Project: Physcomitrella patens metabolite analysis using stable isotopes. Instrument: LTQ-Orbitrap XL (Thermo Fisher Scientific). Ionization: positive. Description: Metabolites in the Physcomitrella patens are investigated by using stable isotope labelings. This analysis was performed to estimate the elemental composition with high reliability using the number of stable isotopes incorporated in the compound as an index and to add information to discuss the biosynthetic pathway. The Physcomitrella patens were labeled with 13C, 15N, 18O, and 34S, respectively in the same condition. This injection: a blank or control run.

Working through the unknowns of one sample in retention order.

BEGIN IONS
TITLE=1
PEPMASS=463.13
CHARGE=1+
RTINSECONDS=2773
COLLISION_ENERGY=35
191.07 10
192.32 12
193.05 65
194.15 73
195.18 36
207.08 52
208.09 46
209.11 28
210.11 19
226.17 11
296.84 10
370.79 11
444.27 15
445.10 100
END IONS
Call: Ion formula probably C23H22F3N2O3S+. The call may need more than this one scan.

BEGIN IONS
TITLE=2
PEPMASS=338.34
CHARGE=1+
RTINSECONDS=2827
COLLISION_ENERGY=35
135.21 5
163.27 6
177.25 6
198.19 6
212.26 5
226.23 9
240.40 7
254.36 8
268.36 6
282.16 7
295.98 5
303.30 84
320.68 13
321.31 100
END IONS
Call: Ion formula probably C22H44NO+. The call may need more than this one scan.

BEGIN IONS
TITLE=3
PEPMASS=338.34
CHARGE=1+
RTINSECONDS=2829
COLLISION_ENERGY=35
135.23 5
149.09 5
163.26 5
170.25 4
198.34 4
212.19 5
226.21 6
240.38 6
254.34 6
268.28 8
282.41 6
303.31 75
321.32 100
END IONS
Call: Ion formula probably C22H44NO+. The call may need more than this one scan.

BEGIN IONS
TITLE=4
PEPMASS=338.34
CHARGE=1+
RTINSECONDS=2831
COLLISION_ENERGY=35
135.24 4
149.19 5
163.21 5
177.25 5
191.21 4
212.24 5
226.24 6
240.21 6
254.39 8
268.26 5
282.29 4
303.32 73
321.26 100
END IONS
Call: Ion formula probably C22H44NO+. The call may need more than this one scan.

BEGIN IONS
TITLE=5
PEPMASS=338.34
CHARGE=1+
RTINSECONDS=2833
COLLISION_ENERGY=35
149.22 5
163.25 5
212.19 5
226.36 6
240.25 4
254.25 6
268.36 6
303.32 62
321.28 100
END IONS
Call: Ion formula probably C22H44NO+. The call may need more than this one scan.

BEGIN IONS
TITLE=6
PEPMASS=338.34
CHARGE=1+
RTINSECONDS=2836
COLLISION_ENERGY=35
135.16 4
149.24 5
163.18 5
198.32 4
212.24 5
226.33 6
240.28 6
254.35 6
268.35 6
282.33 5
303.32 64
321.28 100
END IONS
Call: Ion formula probably C22H44NO+. The call may need more than this one scan.

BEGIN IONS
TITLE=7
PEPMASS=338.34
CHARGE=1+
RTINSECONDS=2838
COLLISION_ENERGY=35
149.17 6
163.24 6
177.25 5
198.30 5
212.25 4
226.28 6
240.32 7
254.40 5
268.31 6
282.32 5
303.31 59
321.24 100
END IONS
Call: Ion formula probably C22H44NO+. The call may need more than this one scan.

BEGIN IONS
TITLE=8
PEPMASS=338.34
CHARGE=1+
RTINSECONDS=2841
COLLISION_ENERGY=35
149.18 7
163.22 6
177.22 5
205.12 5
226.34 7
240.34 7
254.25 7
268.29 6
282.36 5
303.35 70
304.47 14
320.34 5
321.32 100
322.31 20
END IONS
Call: Ion formula probably C22H44NO+. This scan alone may not settle the call.

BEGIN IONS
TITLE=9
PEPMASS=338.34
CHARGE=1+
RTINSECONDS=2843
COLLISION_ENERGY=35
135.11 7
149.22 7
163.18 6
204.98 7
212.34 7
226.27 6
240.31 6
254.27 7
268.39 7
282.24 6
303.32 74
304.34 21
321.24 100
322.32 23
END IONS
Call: Ion formula probably C22H44NO+. This scan alone may not settle the call.

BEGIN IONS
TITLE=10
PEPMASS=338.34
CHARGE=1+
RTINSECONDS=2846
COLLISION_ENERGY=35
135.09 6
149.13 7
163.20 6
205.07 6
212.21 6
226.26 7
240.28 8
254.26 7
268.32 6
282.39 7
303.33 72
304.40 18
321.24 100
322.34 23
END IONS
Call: Ion formula probably C22H44NO+. This scan alone may not settle the call.

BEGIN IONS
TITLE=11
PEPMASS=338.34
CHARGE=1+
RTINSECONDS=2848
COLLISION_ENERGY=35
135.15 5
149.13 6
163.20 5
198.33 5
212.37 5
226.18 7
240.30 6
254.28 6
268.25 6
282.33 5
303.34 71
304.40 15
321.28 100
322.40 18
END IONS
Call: Ion formula probably C22H44NO+. This scan alone may not settle the call.

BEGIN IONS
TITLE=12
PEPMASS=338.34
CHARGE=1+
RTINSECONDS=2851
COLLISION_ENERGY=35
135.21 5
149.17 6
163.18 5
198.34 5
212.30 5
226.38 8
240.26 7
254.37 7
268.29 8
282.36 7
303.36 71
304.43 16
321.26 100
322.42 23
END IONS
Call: Ion formula probably C22H44NO+. This scan alone may not settle the call.

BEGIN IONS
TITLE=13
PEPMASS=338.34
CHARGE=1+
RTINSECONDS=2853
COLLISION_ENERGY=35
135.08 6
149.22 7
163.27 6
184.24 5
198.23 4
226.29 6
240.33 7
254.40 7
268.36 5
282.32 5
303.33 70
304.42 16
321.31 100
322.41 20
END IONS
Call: Ion formula probably C22H44NO+. This scan alone may not settle the call.

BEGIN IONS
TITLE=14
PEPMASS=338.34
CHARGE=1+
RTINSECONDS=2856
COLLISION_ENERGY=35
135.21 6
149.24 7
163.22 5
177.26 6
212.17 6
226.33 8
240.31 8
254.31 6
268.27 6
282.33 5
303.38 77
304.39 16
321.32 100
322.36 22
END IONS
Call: Ion formula probably C22H44NO+. This scan alone may not settle the call.

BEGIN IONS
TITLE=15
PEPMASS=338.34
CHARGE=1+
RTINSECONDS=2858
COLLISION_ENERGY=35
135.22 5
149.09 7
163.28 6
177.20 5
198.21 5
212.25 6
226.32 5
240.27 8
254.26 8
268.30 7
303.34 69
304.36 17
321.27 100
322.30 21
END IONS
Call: Ion formula probably C22H44NO+. This scan alone may not settle the call.

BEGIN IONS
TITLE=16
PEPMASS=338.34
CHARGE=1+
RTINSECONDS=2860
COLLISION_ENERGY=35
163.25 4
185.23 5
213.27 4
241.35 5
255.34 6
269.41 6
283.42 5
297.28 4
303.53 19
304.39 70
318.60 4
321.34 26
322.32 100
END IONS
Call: Ion formula probably C22H44NO+. This scan alone may not settle the call.

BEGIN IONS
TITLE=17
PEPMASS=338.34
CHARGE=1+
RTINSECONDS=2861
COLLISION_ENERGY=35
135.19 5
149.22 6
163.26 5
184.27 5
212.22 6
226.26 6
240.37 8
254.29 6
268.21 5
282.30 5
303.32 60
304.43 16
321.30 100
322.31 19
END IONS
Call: Ion formula probably C22H44NO+. This scan alone may not settle the call.

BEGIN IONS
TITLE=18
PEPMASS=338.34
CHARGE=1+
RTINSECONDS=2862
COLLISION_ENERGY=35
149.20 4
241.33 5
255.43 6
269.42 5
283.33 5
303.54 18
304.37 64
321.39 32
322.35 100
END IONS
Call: Ion formula probably C22H44NO+. This scan alone may not settle the call.

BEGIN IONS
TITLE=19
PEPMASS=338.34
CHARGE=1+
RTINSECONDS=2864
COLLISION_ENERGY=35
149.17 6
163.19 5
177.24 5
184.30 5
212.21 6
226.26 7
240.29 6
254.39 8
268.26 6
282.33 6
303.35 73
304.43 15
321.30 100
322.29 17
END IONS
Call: Ion formula probably C22H44NO+. This scan alone may not settle the call.

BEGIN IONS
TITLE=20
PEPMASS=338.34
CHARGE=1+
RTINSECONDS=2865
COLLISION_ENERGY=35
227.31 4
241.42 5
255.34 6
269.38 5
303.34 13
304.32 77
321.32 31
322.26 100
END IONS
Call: Ion formula probably C22H44NO+. This scan alone may not settle the call.

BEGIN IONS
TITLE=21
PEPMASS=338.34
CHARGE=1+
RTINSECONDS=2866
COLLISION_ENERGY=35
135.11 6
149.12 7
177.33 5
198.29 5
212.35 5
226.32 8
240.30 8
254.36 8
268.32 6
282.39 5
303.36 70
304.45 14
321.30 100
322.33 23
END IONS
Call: Ion formula probably C22H44NO+. This scan alone may not settle the call.

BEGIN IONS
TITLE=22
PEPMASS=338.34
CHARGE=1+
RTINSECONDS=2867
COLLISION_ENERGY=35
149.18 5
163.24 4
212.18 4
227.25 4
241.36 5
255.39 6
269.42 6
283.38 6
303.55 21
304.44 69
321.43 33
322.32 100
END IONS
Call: Ion formula probably C22H44NO+. This scan alone may not settle the call.

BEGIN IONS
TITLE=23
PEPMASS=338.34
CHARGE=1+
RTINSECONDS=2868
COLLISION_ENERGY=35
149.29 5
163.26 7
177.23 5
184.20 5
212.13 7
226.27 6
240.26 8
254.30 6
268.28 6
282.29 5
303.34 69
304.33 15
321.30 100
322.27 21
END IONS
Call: Ion formula probably C22H44NO+. This scan alone may not settle the call.

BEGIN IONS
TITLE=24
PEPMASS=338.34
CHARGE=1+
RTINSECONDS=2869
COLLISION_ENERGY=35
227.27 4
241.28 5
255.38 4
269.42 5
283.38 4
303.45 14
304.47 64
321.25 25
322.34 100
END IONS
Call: Ion formula probably C22H44NO+. This scan alone may not settle the call.

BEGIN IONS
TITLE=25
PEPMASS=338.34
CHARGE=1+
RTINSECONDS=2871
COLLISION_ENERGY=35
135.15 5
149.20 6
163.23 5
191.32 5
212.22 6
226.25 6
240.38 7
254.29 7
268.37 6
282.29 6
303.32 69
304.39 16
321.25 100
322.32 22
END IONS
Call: Ion formula probably C22H44NO+. This scan alone may not settle the call.

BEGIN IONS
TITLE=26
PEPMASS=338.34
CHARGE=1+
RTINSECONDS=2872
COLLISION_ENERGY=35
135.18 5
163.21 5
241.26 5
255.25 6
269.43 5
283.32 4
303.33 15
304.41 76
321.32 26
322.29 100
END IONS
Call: Ion formula probably C22H44NO+. This scan alone may not settle the call.

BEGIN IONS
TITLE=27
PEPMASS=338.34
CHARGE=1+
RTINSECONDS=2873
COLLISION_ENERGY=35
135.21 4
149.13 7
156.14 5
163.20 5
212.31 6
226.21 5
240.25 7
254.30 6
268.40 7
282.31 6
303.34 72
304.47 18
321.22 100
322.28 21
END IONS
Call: Ion formula probably C22H44NO+. This scan alone may not settle the call.

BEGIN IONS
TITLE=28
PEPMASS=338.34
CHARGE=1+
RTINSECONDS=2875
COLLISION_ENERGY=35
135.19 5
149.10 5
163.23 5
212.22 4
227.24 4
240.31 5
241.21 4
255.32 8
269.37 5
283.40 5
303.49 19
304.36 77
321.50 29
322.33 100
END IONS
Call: Ion formula probably C22H44NO+. This scan alone may not settle the call.

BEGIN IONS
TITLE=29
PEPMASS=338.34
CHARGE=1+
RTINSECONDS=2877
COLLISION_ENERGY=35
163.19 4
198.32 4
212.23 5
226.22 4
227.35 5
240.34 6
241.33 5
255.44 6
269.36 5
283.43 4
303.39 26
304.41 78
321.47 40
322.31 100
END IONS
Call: Ion formula probably C22H44NO+. This scan alone may not settle the call.
